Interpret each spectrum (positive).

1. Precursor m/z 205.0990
vs (50-100%): 118.064 [C8H8N+ from *c1c[nH]c2ccccc12]
s (15-50%): 146.061 [C9H8NO+],143.075,142.069,144.080 [C10H10N+],132.082 [C9H10N+ from *Cc1c[nH]c2ccccc12],115.054 [C9H7+]
m (4-15%): 117.063,130.064 [C9H8N+ indolylmethyl (quinolinium)],119.070,159.092 [C10H11N2+ tryptophan immonium],147.062,188.076,133.085,160.083
w (0-4%): 116.063,91.055,129.056
ID: [M+H]+ of C11H12N2O2, probably Tryptophan, NC(Cc1c[nH]c2ccccc12)C(=O)O. Class: Indoles and derivatives. Confidence 0.71. RT = 0.6 min.
Structure candidates for C11H12N2O2 [M+H]+, most likely first: Tryptophan, NC(Cc1c[nH]c2ccccc12)C(=O)O (0.71); none of these (0.29)

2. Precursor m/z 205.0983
vs (50-100%): 118.066 [C8H8N+ from *c1c[nH]c2ccccc12],146.060 [C9H8NO+]
s (15-50%): 144.081 [C10H10N+],132.081 [C9H10N+ from *Cc1c[nH]c2ccccc12],143.074,130.063,115.055 [C9H7+]
m (4-15%): 145.086,117.061,170.062 [C11H8NO+],142.065 [C10H8N+],119.067,91.055 [C7H7+],147.067,131.074,159.088,188.071 [C11H10NO2+]
w (0-4%): 164.082
ID: [M+H]+ of C11H12N2O2, probably Tryptophan, NC(Cc1c[nH]c2ccccc12)C(=O)O. Class: Indoles and derivatives. Confidence 0.72. RT = 0.6 min.
Structure candidates for C11H12N2O2 [M+H]+, most likely first: Tryptophan, NC(Cc1c[nH]c2ccccc12)C(=O)O (0.72); none of these (0.28)

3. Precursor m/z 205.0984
vs (50-100%): 118.066 [C8H8N+ from *c1c[nH]c2ccccc12]
s (15-50%): 146.059 [C9H8NO+],143.074,144.079,142.067 [C10H8N+],132.080 [C9H10N+ from *Cc1c[nH]c2ccccc12]
m (4-15%): 115.055 [C9H7+],117.063,159.092 [C10H11N2+ tryptophan immonium],170.059 [C11H8NO+],91.054 [C7H7+],119.072,147.067,130.068
w (0-4%): 145.061,133.082,188.072,160.078
ID: [M+H]+ of C11H12N2O2, probably Tryptophan, NC(Cc1c[nH]c2ccccc12)C(=O)O. Confidence 0.72. RT = 0.6 min.
Structure candidates for C11H12N2O2 [M+H]+, most likely first: Tryptophan, NC(Cc1c[nH]c2ccccc12)C(=O)O (0.72); none of these (0.28)

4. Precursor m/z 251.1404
vs (50-100%): 163.040 [C9H7O3+],135.045 [C8H7O2+],145.032
s (15-50%): 151.039 [C8H7O3+],117.036
m (4-15%): 120.081 [C8H10N+],164.042,188.111,107.051 [C7H7O+],121.027 [C7H5O2+],195.067,137.035 [C6H5N2O2+],136.044,103.056 [C8H7+]
ID: Tentatively Caffeoyl putrescin, NCCCCNC(=O)C=Cc1ccc(O)c(O)c1 (C13H18N2O3, [M+H]+). Confidence 0.53. RT = 0.8 min.
Structure candidates for C13H18N2O3 [M+H]+, most likely first: Caffeoyl putrescin, NCCCCNC(=O)C=Cc1ccc(O)c(O)c1 (0.53); none of these (0.47)

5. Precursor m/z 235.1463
vs (50-100%): 147.046 [C9H7O2+],119.049 [C8H7O+]
s (15-50%): 91.052 [C2H7N2O2+]
m (4-15%): 148.047,120.053
w (0-4%): 105.070
ID: Likely formula C13H18N2O2 ([M+H]+, ion C13H19N2O2+). A better scan would help confirm this. Confidence 0.82. RT = 0.8 min.
Structure candidates for C13H18N2O2 [M+H]+, most likely first: Coumaroyl putrescin, NCCCCNC(=O)C=Cc1ccc(O)cc1 (0.30); none of these (0.70)

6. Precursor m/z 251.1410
vs (50-100%): 163.041 [C9H7O3+ caffeoyl acylium],135.044 [C8H7O2+ from *C=Cc1ccc(O)c(O)c1]
s (15-50%): 145.028,117.033 [C8H5O+]
m (4-15%): 151.044,164.042,136.049,89.039 [C7H5+],234.110,107.050 [C7H7O+],195.061
w (0-4%): 251.142 [C13H19N2O3+ precursor],120.080,118.039,137.048,90.044
ID: [M+H]+ of C13H18N2O3, probably Caffeoyl putrescin, NCCCCNC(=O)C=Cc1ccc(O)c(O)c1. Class: Cinnamic acids and derivatives. Confidence 0.88. RT = 0.8 min.
Structure candidates for C13H18N2O3 [M+H]+, most likely first: Caffeoyl putrescin, NCCCCNC(=O)C=Cc1ccc(O)c(O)c1 (0.88); none of these (0.12)

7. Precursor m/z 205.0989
vs (50-100%): 118.066 [C8H8N+ from *c1c[nH]c2ccccc12],146.061 [C9H8NO+]
s (15-50%): 143.074,144.081 [C10H10N+],132.082 [C9H10N+ from *Cc1c[nH]c2ccccc12]
m (4-15%): 142.066 [C10H8N+],117.063,130.066 [C9H8N+ indolylmethyl (quinolinium)],115.055 [C9H7+],170.062 [C11H8NO+],119.070,159.094 [C10H11N2+ tryptophan immonium],91.053,147.063,188.075,145.080
ID: [M+H]+ of C11H12N2O2, probably Tryptophan, NC(Cc1c[nH]c2ccccc12)C(=O)O. Class: Indoles and derivatives. Confidence 0.72. RT = 0.9 min.
Structure candidates for C11H12N2O2 [M+H]+, most likely first: Tryptophan, NC(Cc1c[nH]c2ccccc12)C(=O)O (0.72); none of these (0.28)

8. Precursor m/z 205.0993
vs (50-100%): 118.066 [C8H8N+ from *c1c[nH]c2ccccc12],146.062 [C9H8NO+]
s (15-50%): 143.074,144.080 [C10H10N+],132.081 [C9H10N+ from *Cc1c[nH]c2ccccc12],142.066 [C10H8N+]
m (4-15%): 115.054 [C9H7+],130.066 [C9H8N+ indolylmethyl (quinolinium)],117.062,170.062 [C11H8NO+],159.093 [C10H11N2+ tryptophan immonium],119.070,147.063,91.053
w (0-4%): 145.085,188.072,116.057,133.084
ID: [M+H]+ of C11H12N2O2, probably Tryptophan, NC(Cc1c[nH]c2ccccc12)C(=O)O. Confidence 0.72. RT = 1.0 min.
Structure candidates for C11H12N2O2 [M+H]+, most likely first: Tryptophan, NC(Cc1c[nH]c2ccccc12)C(=O)O (0.72); none of these (0.28)

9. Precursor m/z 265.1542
vs (50-100%): 145.030 [C9H5O2+],121.030 [C7H5O2+],117.034 [C8H5O+],177.057 [C10H9O3+]
s (15-50%): 149.062 [C9H9O2+],120.082 [C8H10N+]
m (4-15%): 108.082 [C7H10N+],234.112 [C13H16NO3+],126.095,178.064,150.057 [C8H8NO2+],188.105,134.042,103.056 [C8H7+],107.052,118.038,100.074 [C5H10NO+],131.050 [C9H7O+]
ID: Tentatively Feruloylputrescine, COc1cc(C=CC(=O)NCCCCN)ccc1O (C14H20N2O3, [M+H]+). Confidence 0.53. RT = 1.3 min.
Structure candidates for C14H20N2O3 [M+H]+, most likely first: Feruloylputrescine, COc1cc(C=CC(=O)NCCCCN)ccc1O (0.53); COc1ccc(C=CC(=O)NCCCCN)cc1O (0.12); none of these (0.35)

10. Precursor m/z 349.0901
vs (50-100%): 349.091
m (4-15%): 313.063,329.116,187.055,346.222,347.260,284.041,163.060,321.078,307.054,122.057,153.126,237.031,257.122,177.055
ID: Best ion formula, uncertain: C15H18NaO8+. This ion alone may not settle the call. RT = 1.3 min

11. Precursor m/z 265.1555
vs (50-100%): 145.030 [C9H5O2+]
s (15-50%): 177.056 [C10H9O3+ feruloyl acylium],188.108 [C12H14NO+],117.034 [C8H5O+],149.062 [C9H9O2+ from *C=Cc1ccc(O)c(OC)c1]
m (4-15%): 234.114 [C13H16NO3+],120.080 [C8H10N+],103.054 [C8H7+],100.075 [C5H10NO+],107.048 [C7H7O+],146.054,134.038,131.050 [C9H7O+],170.099 [C12H12N+],178.061,189.109,150.064
w (0-4%): 118.037
ID: [M+H]+ of C14H20N2O3, probably Feruloylputrescine, COc1cc(C=CC(=O)NCCCCN)ccc1O. Confidence 0.90. RT = 1.4 min.
Structure candidates for C14H20N2O3 [M+H]+, most likely first: Feruloylputrescine, COc1cc(C=CC(=O)NCCCCN)ccc1O (0.90); none of these (0.10)

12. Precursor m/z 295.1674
vs (50-100%): 175.040,207.067 [C11H11O4+],147.044 [C9H7O2+],119.049 [C8H7O+]
s (15-50%): 91.054 [C7H7+],157.038
m (4-15%): 179.073 [C10H11O3+],208.072,145.028 [C9H5O2+],176.043,148.046,164.047,149.024 [C8H5O3+],120.051,278.137 [C15H20NO4+],132.021
w (0-4%): 129.039,209.069
ID: Ion formula C15H23N2O4+; adduct and structure open. Confidence 0.99. RT = 1.6 min

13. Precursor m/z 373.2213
vs (50-100%): 109.102 [C8H13+]
s (15-50%): 371.171,99.080 [C6H11O+]
m (4-15%): 137.094,235.168 [C15H23O2+],95.048,179.102,105.067,133.102 [C10H13+],155.107 [C9H15O2+],356.194,193.158 [C13H21O+],135.113,93.070 [C7H9+],109.032,258.115,306.136,253.184 [C15H25O3+]
ID: Best ion formula, uncertain: C19H33O7+. A better scan would help confirm this. Confidence 0.71. RT = 1.9 min.
Structure candidates for C19H32O7 [M+H]+, most likely first: CC1=CC(=O)CC(C)(C)C1CCC(C)OC1OC(CO)C(O)C(O)C1O (0.10); 9-Hydroxy-7-megastigmen-3-one glucoside, CC(C=CC1C(C)CC(=O)CC1(C)C)OC1OC(CO)C(O)C(O)C1O (0.06); Megastigm-5-en-4-one 9-glucoside, CC1=C(CCC(C)OC2OC(CO)C(O)C(O)C2O)C(C)(C)CCC1=O (0.05); none of these (0.79)

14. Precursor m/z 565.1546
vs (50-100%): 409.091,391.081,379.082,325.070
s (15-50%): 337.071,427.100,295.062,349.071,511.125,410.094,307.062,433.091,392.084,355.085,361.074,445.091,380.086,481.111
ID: Ion formula C26H29O14+; adduct and structure open. RT = 1.9 min

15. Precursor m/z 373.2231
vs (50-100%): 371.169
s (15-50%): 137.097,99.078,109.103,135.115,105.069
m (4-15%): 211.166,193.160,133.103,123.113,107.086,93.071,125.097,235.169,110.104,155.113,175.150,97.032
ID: Likely formula C19H32O7 ([M+H]+, ion C19H33O7+). Some main peaks are unassigned, so the spectrum may be mixed. RT = 2.0 min

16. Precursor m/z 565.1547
vs (50-100%): 379.081,337.071 [C19H13O6+],409.092,397.091 [C21H17O8+]
s (15-50%): 151.040 [C8H7O3+],295.056,427.099,349.076 [C13H17O11+],421.086,195.067 [C10H11O4+],325.072 [C18H13O6+],391.077,451.100 [C24H19O9+],355.082 [C19H15O7+],433.100 [C17H21O13+],351.075,445.102 [C18H21O13+],361.074
ID: Ion formula C26H29O14+; adduct and structure open. Confidence 1.00. RT = 2.0 min

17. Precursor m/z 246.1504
vs (50-100%): 246.150 [C15H20NO2+ precursor],124.113 [C8H14N+]
s (15-50%): 91.052,93.070 [C7H9+]
m (4-15%): 125.116,154.081
w (0-4%): 105.034 [C7H5O+],95.086 [C7H11+],96.078,98.055,94.068,120.079,126.072,187.121
ID: Tentatively 3beta-Benzoyloxytropane, CN1C2CCC1CC(OC(=O)c1ccccc1)C2 (C15H19NO2, [M+H]+). Confidence 0.64. RT = 2.0 min.
Structure candidates for C15H19NO2 [M+H]+, most likely first: 3beta-Benzoyloxytropane, CN1C2CCC1CC(OC(=O)c1ccccc1)C2 (0.64); none of these (0.36)

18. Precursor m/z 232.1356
vs (50-100%): 232.134 [C14H18NO2+ precursor],105.033 [C7H5O+]
s (15-50%): 110.095,91.053 [C7H7+],93.068
m (4-15%): 94.072,108.076
w (0-4%): 116.987,131.096,143.080,106.035
ID: Best ion formula, uncertain: C14H18NO2+. A better scan would help confirm this. Confidence 0.80. RT = 2.1 min

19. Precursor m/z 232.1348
vs (50-100%): 232.136 [C14H18NO2+ precursor]
s (15-50%): 93.070 [C7H9+],110.097 [C7H12N+],105.033 [C7H5O+],91.053 [C7H7+]
m (4-15%): 111.098
w (0-4%): 94.072,108.079
ID: Best ion formula, uncertain: C14H18NO2+. A better scan would help confirm this. Confidence 0.61. RT = 2.1 min.
Structure candidates for C14H17NO2 [M+H]+, most likely first: [(1R,5S)-8-azabicyclo[3.2.1]octan-3-yl] benzoate, O=C(OC1CC2CCC(C1)N2)c1ccccc1 (0.37); none of these (0.63)

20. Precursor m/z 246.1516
vs (50-100%): 246.150 [C15H20NO2+ precursor],124.112 [C8H14N+]
s (15-50%): 93.070 [C7H9+]
m (4-15%): 91.053 [C7H7+]
w (0-4%): 125.114,105.032,92.058,96.082,94.075,163.014,120.083,131.074
ID: Tentatively 3beta-Benzoyloxytropane, CN1C2CCC1CC(OC(=O)c1ccccc1)C2 (C15H19NO2, [M+H]+). Confidence 0.65. RT = 2.2 min.
Structure candidates for C15H19NO2 [M+H]+, most likely first: 3beta-Benzoyloxytropane, CN1C2CCC1CC(OC(=O)c1ccccc1)C2 (0.65); none of these (0.35)

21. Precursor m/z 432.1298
vs (50-100%): 147.045 [C9H7O2+]
s (15-50%): 268.084 [C12H14NO6+],124.040 [C6H6NO2+],106.029 [C6H4NO+],119.050 [C8H7O+]
m (4-15%): 148.048,250.074 [C12H12NO5+],123.043 [C7H7O2+],273.084,121.070,91.056 [C7H7+],432.125,269.087,125.040,99.042
w (0-4%): 271.067,313.069,216.125
ID: Likely formula C21H21NO9 ([M+H]+, ion C21H22NO9+). Confidence 0.90. RT = 2.3 min.
Structure candidates for C21H21NO9 [M+H]+, most likely first: O=C(C=Cc1ccc(O)cc1)OC1OC(COC(=O)c2cccnc2)C(O)C(O)C1O (in silico) (0.15); O=C(C=Cc1ccc(O)cc1)OCC1OC(OC(=O)c2cccnc2)C(O)C(O)C1O (in silico) (0.04); none of these (0.81)

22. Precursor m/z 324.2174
vs (50-100%): 324.217 [C18H30NO4+ precursor]
s (15-50%): 124.114 [C8H14N+],322.206
m (4-15%): 93.070 [C7H9+],109.099,91.053 [C7H7+],175.079,115.037
w (0-4%): 96.076,127.036,100.057,145.062,137.066,222.120,97.025,125.118
ID: Likely formula C18H29NO4 ([M+H]+, ion C18H30NO4+). A better scan would help confirm this. Confidence 0.89. RT = 2.5 min.
Structure candidates for C18H29NO4 [M+H]+, most likely first: CN1C2CCC1CC(OC(=O)C1C(O)C(O)C3CC1C3(C)C)C2 (0.21); none of these (0.79)

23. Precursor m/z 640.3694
vs (50-100%): 306.156 [C13H24NO7+]
s (15-50%): 640.369 [C33H54NO11+ precursor],304.140 [C13H22NO7+],144.103 [C7H14NO2+]
m (4-15%): 307.158,288.145 [C13H22NO6+]
w (0-4%): 105.069,622.355,305.144,246.136,145.101,107.084,119.085,133.099,308.159
ID: Best ion formula, uncertain: C33H54NO11+. Confidence 0.55. RT = 2.7 min.
Structure candidates for C33H53NO11 [M+H]+, most likely first: CC(O)(CC(=O)OCC1=CC(O)C2(C)CCC(C(C)(C)O)C2CC2OC2(C)C(=O)CC1)CC(=O)OC(CC(=O)[O-])C[N+](C)(C)C (in silico) (0.17); none of these (0.83)

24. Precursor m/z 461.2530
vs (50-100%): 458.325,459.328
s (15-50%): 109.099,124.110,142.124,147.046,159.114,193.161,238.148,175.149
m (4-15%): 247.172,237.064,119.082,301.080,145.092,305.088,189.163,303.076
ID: Best ion formula, uncertain: C26H37O7+. This ion alone may not settle the call. Some main peaks are unassigned, so the spectrum may be mixed. RT = 2.7 min

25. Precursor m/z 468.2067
vs (50-100%): 468.207 [C19H34NO12+ precursor]
s (15-50%): 450.197 [C19H32NO11+]
m (4-15%): 451.197,288.146 [C13H22NO6+],306.152
w (0-4%): 270.133,144.102 [C7H14NO2+],432.191 [C19H30NO10+],433.187,84.081 [C5H10N+],261.030,185.139,109.028 [C6H5O2+],123.084,219.024,159.114,127.039 [C6H7O3+],337.102
ID: Best ion formula, uncertain: C19H34NO12+. Confidence 0.62. RT = 2.9 min

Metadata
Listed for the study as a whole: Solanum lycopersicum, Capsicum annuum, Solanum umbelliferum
Acquired on: micrOTOF-Q II
Study design: Untargeted LC-MS/MS metabolomics of dissected aerial tissues of nightshade plants (tomato, pepper, bluewitch nightshade) to map metabolite distribution across plant parts for 3D ion maps. Tissue types such as leaf, stem, flower and fruit are compared.
Material: fruit
Extract: ethyl acetate:methanol:water 2:2:1
Title: 3D Nightshades MTQ
Tags: Plant, Metabolomics, Untargeted Metabolomics, GNPS, Nightshade
MassIVE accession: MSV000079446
